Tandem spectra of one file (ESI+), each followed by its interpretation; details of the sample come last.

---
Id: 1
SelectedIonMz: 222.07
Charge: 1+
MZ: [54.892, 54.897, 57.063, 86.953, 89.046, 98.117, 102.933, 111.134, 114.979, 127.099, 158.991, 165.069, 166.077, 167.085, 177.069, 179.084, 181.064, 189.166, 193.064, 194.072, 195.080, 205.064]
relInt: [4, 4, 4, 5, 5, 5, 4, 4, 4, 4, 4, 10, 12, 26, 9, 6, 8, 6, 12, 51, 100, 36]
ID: Likely calcium adduct ion: CaC14H14+. Confidence 0.84.

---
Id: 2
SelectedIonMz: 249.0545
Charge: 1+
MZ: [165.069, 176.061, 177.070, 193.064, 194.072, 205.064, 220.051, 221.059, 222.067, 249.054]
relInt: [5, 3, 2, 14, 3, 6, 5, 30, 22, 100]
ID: No confident match or formula.

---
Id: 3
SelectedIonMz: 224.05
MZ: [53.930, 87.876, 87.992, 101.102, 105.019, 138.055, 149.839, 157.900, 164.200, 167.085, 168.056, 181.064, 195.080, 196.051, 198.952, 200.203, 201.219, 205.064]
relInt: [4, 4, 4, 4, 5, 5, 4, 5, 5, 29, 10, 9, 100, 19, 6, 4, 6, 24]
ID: Likely calcium adduct ion: CaC13H12O+. Confidence 0.71.

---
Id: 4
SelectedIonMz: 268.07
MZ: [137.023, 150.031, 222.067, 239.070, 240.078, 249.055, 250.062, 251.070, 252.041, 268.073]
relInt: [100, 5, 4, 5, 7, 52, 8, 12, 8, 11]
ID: Likely calcium adduct ion: CaC10H16N2O4+. Confidence 0.75.

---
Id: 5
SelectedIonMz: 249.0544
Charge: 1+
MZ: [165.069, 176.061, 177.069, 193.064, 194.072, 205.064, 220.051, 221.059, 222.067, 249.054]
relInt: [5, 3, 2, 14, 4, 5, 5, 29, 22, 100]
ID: Unknown.

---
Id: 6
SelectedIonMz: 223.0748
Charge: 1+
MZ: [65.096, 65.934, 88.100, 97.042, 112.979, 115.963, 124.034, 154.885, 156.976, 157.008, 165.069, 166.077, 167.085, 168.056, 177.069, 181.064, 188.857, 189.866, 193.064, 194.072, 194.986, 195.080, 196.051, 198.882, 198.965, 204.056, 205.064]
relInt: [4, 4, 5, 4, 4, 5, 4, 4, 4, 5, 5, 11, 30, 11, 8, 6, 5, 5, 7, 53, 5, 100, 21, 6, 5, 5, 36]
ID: Unassigned.

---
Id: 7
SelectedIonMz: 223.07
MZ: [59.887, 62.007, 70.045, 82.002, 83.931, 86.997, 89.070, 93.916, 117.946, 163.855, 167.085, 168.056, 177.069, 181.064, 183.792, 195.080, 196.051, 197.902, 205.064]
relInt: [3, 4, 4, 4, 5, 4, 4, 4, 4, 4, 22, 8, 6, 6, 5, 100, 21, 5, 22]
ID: Likely calcium adduct ion: CaC10H17NS+. Confidence 0.52.

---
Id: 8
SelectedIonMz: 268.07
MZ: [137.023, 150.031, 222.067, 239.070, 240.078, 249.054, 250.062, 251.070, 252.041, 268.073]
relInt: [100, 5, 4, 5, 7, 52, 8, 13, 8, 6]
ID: Likely calcium adduct ion: CaC10H16N2O4+. Confidence 0.75.

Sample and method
MS platform: LTQ Orbitrap
Study design: Reference polyphenol standards (flavonoids) were analysed by direct infusion nanoESI with multi-stage MSn fragmentation to build spectral trees. The aim is compound differentiation and annotation, not a biological comparison.
Material: polyphenol standard compound
Run type: standard
Extract: 75% methanol with 0.1% formic acid
Project: MSn study of polyphenol standards
